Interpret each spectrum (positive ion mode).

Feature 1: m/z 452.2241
m/z 204.0867   1000 (C8H14NO5+) / 138.0549   741 (C7H8NO2+) / 186.0760   401 (C8H12NO4+) / 126.0550   372 (C6H8NO2+) / 168.0654   314 (C8H10NO3+) / 144.0656   156 (C6H10NO3+) / 389.1546   96 (C16H25N2O9+ (loss of C2H9NO)) / 84.0446   68 (C4H6NO+) / 222.0977   55 (C8H16NO6+) / 98.0603   46 (C5H8NO+) / 407.1668   45 (C16H27N2O10+ (loss of C2H7N))
Annotation: Best ion formula, uncertain: C18H34N3O10+. RT 1.6 min.

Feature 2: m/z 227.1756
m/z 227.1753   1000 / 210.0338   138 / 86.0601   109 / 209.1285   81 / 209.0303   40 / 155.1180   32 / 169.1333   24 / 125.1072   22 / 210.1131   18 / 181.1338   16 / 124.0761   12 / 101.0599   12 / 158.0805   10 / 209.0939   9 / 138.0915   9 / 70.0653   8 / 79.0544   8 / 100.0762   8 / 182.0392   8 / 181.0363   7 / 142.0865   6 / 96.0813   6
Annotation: Likely formula C12H22N2O2 ([M+H]+, ion C12H23N2O2+). RT 2.2 min.

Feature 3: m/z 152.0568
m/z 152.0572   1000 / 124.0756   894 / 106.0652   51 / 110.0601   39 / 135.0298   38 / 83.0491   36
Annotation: The ion is C5H6N5O+. RT 2.2 min.

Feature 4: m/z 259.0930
m/z 116.0708   1000 (C5H10NO2+ (loss of C5H5NO4)) / 113.0347   450 (C4H5N2O2+ (loss of C6H10O4)) / 241.1910   424 / 70.0652   289 (C4H8N+ (loss of C6H7NO6)) / 183.1489   193 / 142.0861   141 (C7H12NO2+ (loss of C3H3NO4)) / 196.0603   119 (C9H10NO4+ (loss of CH5NO2)) / 231.0981   107 (C9H15N2O5+ (loss of CO)) / 116.0343   96 (C4H6NO3+ (loss of C6H9NO3)) / 241.1190   63 / 147.0651   59 (C6H11O4+ (loss of C4H4N2O2)) / 171.0759   57 (C7H11N2O3+ (loss of C3H4O3)) / 101.0599   54 (C5H9O2+ (loss of C5H6N2O4)) / 88.0394   54 (C3H6NO2+ (loss of C7H9NO4)) / 114.0552   51 (C5H8NO2+ (loss of C5H7NO4)) / 241.0863   48 / 199.1082   40
Annotation: Likely formula C10H14N2O6 ([M+H]+, ion C10H15N2O6+). RT 2.4 min.

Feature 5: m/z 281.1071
m/z 281.1070   1000 (precursor) / 123.0792   607 (C6H9N3+•) / 223.1443   221 / 122.0714   193 (C6H8N3+ (loss of C6H9NO2S)) / 84.0810   99 (C5H10N+ (loss of C7H7N3O2S)) / 164.0475   96 / 165.0771   64 (C7H9N4O+ (loss of C5H8OS)) / 81.0448   34 (C4H5N2+)
Annotation: Best ion formula, uncertain: C12H17N4O2S+. RT 2.5 min.
Structure candidates for C12H16N4O2S [M+H]+, most likely first: Cc1ncc(Cn2c(C)c(CCO)sc2=O)c(N)n1, p=18% | not listed, p=82%

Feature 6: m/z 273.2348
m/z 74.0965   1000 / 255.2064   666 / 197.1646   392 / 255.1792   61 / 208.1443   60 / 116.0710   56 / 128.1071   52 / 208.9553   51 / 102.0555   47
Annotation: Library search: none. No confident formula. Low-mass fragments fit 74.0965 C4H12N+. RT 2.5 min.

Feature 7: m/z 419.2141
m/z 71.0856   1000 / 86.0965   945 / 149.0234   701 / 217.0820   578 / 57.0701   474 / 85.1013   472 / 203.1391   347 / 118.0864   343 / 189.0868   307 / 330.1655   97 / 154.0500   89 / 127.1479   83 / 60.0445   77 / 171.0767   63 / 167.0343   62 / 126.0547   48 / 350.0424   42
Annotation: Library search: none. No confident formula. Low-mass fragments fit 127.1479 C9H19+, 118.0864 C5H12NO2+, 86.0965 C5H12N+, 85.1013 C6H13+, 71.0856 C5H11+, 60.0445 C2H6NO+, 57.0701 C4H9+. Commonly read as 86.0965 (leucine or isoleucine immonium), though other structures fit. RT 2.6 min.

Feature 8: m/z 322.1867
m/z 101.0600   1000 (C5H9O2+) / 83.0492   307 (C5H7O+) / 75.0441   263 (C3H7O2+) / 141.0908   224 (C8H13O2+ (loss of C6H15NO5)) / 115.0754   114 (C6H11O2+) / 97.0650   107 (C6H9O+) / 241.1073   92 (C12H17O5+ (loss of C2H11NO2)) / 55.0545   91 (C4H7+) / 130.1589   88 / 113.0964   83 (C7H13O+) / 59.0493   79 (C3H7O+) / 259.1178   73 (C12H19O6+ (loss of C2H9NO)) / 287.1132   73 / 125.0596   68 (C7H9O2+ (loss of C7H19NO5)) / 123.0804   64 (C8H11O+ (loss of C6H17NO6)) / 181.0858   56 / 129.0547   55 (C6H9O3+ (loss of C8H19NO4)) / 85.0284   52 (C4H5O2+) / 122.0543   49 / 269.1015   48 / 111.0443   47 (C6H7O2+) / 113.0601   47 (C6H9O2+) / 164.0916   44 (C6H14NO4+ (loss of C8H14O3)) / 111.0806   43 (C7H11O+) / 141.0543   42 (C7H9O3+ (loss of C7H19NO4))
Annotation: Likely formula C14H24O7 ([M+NH4]+, ion C14H28NO7+). RT 3.0 min.

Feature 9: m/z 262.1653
m/z 227.0917   1000 / 181.0860   709 (C10H13O3+ (loss of C2H11NO2)) / 209.1169   642 (C12H17O3+ (loss of 2 H2O + NH3)) / 111.0442   640 (C6H7O2+ (loss of C6H17NO3)) / 209.0811   610 / 245.1022   594 / 227.1276   533 (C12H19O4+ (loss of H2O + NH3)) / 185.0806   523 (C9H13O4+ (loss of C3H11NO)) / 97.0650   484 (C6H9O+ (loss of C6H15NO4)) / 199.0962   448 (C10H15O4+ (loss of C2H9NO)) / 167.0701   440 (C9H11O3+ (loss of C3H13NO2)) / 200.1279   430 (C10H18NO3+ (loss of C2H6O2)) / 99.0442   430 (C5H7O2+ (loss of C7H17NO3)) / 182.1175   430 (C10H16NO2+ (loss of C2H8O3)) / 139.0755   411 (C8H11O2+ (loss of C4H13NO3)) / 101.0601   401 (C5H9O2+ (loss of C7H15NO3)) / 244.1546   387 (C12H22NO4+ (loss of H2O)) / 191.1059   297 (C12H15O2+ (loss of H9NO3)) / 262.1619   265 / 129.0547   225 (C6H9O3+ (loss of C6H15NO2)) / 179.9028   219 / 113.0600   217 (C6H9O2+ (loss of C6H15NO3)) / 169.0854   206 (C9H13O3+ (loss of C3H11NO2)) / 111.0806   198 (C7H11O+ (loss of C5H13NO4)) / 123.0806   191 (C8H11O+ (loss of C4H13NO4)) / 125.0596   190 (C7H9O2+ (loss of C5H15NO3)) / 109.0651   185 (C7H9O+ (loss of C5H15NO4)) / 135.0801   183 (C9H11O+ (loss of C3H13NO4))
Annotation: Best ion formula, uncertain: C12H24NO5+. RT 3.2 min.

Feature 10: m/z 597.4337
m/z 210.1488   1000 (C12H20NO2+) / 597.4323   802 (precursor) / 209.1655   377 (C12H21N2O+) / 580.4055   289 (C30H54N5O6+ (loss of NH3)) / 337.2121   242 (C18H29N2O4+) / 100.1125   223 (C6H14N+) / 325.1050   193 / 227.1761   184 (C12H23N2O2+) / 354.2382   158 (C18H32N3O4+) / 470.3687   139 (C24H48N5O4+ (loss of C6H9NO2)) / 336.2285   131 (C18H30N3O3+) / 89.0598   122 / 182.1538   119 (C11H20NO+) / 228.1604   109 (C12H22NO3+) / 325.1615   108 (C13H21N6O4+) / 295.1160   104 / 244.2020   102 (C12H26N3O2+) / 128.0705   102 (C6H10NO2+) / 87.0443   96 (C4H7O2+) / 70.0650   91 (C4H8N+) / 86.0967   84 (C5H12N+) / 590.1611   65 / 396.9709   64 / 50.9007   44
Annotation: Likely formula C30H56N6O6 ([M+H]+, ion C30H57N6O6+). Class: Fatty Acyls. RT 3.5 min.
Structure candidates for C30H56N6O6 [M+H]+, most likely first: NC(=O)CCCCC(=O)NCCCCCCNC(=O)CCCCC(=O)NCCCCCCNC(=O)CCCCC(N)=O (in silico), p=14% | not listed, p=86%

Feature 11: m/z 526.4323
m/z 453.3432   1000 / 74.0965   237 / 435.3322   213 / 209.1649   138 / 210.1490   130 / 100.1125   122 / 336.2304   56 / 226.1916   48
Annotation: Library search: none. No confident formula. Low-mass fragments fit 100.1125 C6H14N+, 74.0965 C4H12N+. RT 3.7 min.

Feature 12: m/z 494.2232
m/z 331.1387   1000 (C15H23O8+ (loss of C6H13NO4)) / 185.0808   865 (C9H13O4+) / 203.0910   654 (C9H15O5+) / 111.0443   454 (C6H7O2+) / 97.0651   417 (C6H9O+) / 101.0601   401 (C5H9O2+) / 89.0599   332 (C4H9O2+) / 129.0546   309 (C6H9O3+) / 115.0757   223 (C6H11O2+) / 74.0965   222 / 123.0804   221 (C8H11O+) / 99.0442   211 (C5H7O2+) / 345.1558   204 (C16H25O8+ (loss of C5H11NO4)) / 133.0854   194 (C6H13O3+) / 130.1588   190 / 313.1285   169 (C15H21O7+ (loss of C6H15NO5)) / 125.0597   141 (C7H9O2+) / 87.0442   141 (C4H7O2+) / 109.0652   124 (C7H9O+) / 113.0599   113 (C6H9O2+) / 83.0493   103 (C5H7O+) / 169.0861   101 (C9H13O3+) / 111.0805   98 (C7H11O+) / 55.0544   96 (C4H7+) / 317.1237   95 (C14H21O8+ (loss of C7H15NO4)) / 95.0858   95 (C7H11+) / 126.0551   89 / 95.0492   86 (C6H7O+)
Annotation: Best ion formula, uncertain: C21H36NO12+. A better scan would help confirm this. RT 4.5 min.

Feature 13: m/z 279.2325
m/z 279.2321   1000 (precursor) / 95.0858   877 (C7H11+ (loss of C11H20O2)) / 81.0700   870 (C6H9+ (loss of C12H22O2)) / 121.1013   647 (C9H13+ (loss of C9H18O2)) / 135.1167   640 (C10H15+ (loss of C8H16O2)) / 107.0858   580 (C8H11+ (loss of C10H20O2)) / 69.0699   538 (C5H9+) / 139.1115   531 (C9H15O+ (loss of C9H16O)) / 187.1477   519 / 147.1168   491 (C11H15+ (loss of C7H16O2)) / 93.0701   486 (C7H9+ (loss of C11H22O2)) / 109.1014   472 (C8H13+ (loss of C10H18O2)) / 243.2109   452 (C18H27+ (loss of 2 H2O)) / 133.1011   403 (C10H13+ (loss of C8H18O2)) / 261.2215   392 (C18H29O+ (loss of H2O)) / 109.0651   361 (C7H9O+ (loss of C11H22O)) / 119.0856   360 (C9H11+ (loss of C9H20O2)) / 113.0963   355 (C7H13O+ (loss of C11H18O)) / 203.1791   351 (C15H23+ (loss of C3H8O2)) / 161.1325   348 (C12H17+ (loss of C6H14O2)) / 85.0649   338 (C5H9O+ (loss of C13H22O)) / 123.1170   324 (C9H15+ (loss of C9H16O2)) / 149.0234   305 / 97.0651   294 (C6H9O+ (loss of C12H22O)) / 111.0807   289 (C7H11O+ (loss of C11H20O)) / 173.1325   287 / 105.0703   279 (C8H9+ (loss of C10H22O2)) / 159.1168   272
Annotation: The ion is C18H31O2+. A better scan would help confirm this. RT 4.9 min.

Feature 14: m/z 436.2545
m/z 74.0965   1000 (C4H12N+) / 97.0651   493 (C6H9O+) / 130.1590   445 (C8H20N+) / 99.0443   399 (C5H7O2+) / 401.2166   398 (C20H33O8+ (loss of H2O + NH3)) / 227.1279   308 (C12H19O4+) / 113.0600   282 (C6H9O2+) / 213.1122   267 (C11H17O4+) / 105.0702   266 (C8H9+) / 123.0805   251 (C8H11O+) / 101.0601   235 (C5H9O2+) / 111.0806   223 (C7H11O+) / 125.0959   160 (C8H13O+) / 157.0862   157 (C8H13O3+) / 115.0758   149 (C6H11O2+) / 95.0858   148 (C7H11+) / 83.0492   136 (C5H7O+) / 83.0857   135 (C6H11+) / 93.0702   129 (C7H9+) / 119.0494   126 (C8H7O+) / 109.0651   125 (C7H9O+) / 111.0445   125 (C6H7O2+) / 245.1382   124 (C12H21O5+ (loss of C8H17NO4)) / 55.0545   111 (C4H7+) / 231.1218   109 (C11H19O5+) / 189.1113   107 (C9H17O4+) / 137.0596   103 (C8H9O2+) / 57.0336   99 (C3H5O+)
Annotation: Best ion formula, uncertain: C20H38NO9+. RT 5.2 min.

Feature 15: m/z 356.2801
m/z 227.1279   1000 (C12H19O4+ (loss of C8H19N)) / 121.0649   416 (C8H9O+) / 57.0701   409 (C4H9+) / 165.0910   366 (C10H13O2+ (loss of C10H25NO2)) / 89.0599   245 / 133.0860   126 / 74.0964   84 / 139.0753   60 (C8H11O2+) / 169.1220   46 (C10H17O2+ (loss of C10H21NO2)) / 93.0701   43 (C7H9+)
Annotation: [M+NH4]+ of C20H34O4, probably CC(C)(C)CC(C)(C)c1ccc(OCCOCCOCCO)cc1. Class: Benzene and substituted derivatives. RT 6.8 min.
Structure candidates for C20H34O4 [M+NH4]+, most likely first: CC(C)(C)CC(C)(C)c1ccc(OCCOCCOCCO)cc1, p=72% | not listed, p=28%

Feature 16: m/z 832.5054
m/z 89.0599   1000 (C4H9O2+) / 121.0650   789 (C8H9O+) / 105.0702   763 (C8H9+) / 133.0858   700 (C6H13O3+) / 177.1122   267 (C8H17O4+) / 87.0443   227 (C4H7O2+) / 269.1534   185 (C18H21O2+) / 147.0809   173 (C10H11O+) / 149.0965   112 (C10H13O+) / 131.0856   104 (C10H11+) / 130.1591   97 / 223.1123   94 (C16H15O+) / 832.5024   93 (precursor) / 225.1283   89 (C16H17O+) / 91.0545   78 (C7H7+) / 119.0493   76 (C8H7O+) / 131.0701   72 (C6H11O3+) / 175.0966   68 (C8H15O4+) / 165.0919   57 (C10H13O2+) / 73.0647   49 (C4H9O+) / 800.3184   48 / 566.3678   43 (C31H52NO8+) / 294.0657   41 (C6H16NO12+)
Annotation: Likely formula C42H70O15 ([M+NH4]+, ion C42H74NO15+). RT 6.9 min.

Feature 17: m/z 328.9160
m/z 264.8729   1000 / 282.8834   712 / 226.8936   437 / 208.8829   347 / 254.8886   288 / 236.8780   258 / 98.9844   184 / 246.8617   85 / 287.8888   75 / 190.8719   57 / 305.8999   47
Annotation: Likely inorganic or metal-containing ion. RT 12.0 min.

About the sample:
Source given for the study: Cyanobacteria
MS platform: Q Exactive
Preparation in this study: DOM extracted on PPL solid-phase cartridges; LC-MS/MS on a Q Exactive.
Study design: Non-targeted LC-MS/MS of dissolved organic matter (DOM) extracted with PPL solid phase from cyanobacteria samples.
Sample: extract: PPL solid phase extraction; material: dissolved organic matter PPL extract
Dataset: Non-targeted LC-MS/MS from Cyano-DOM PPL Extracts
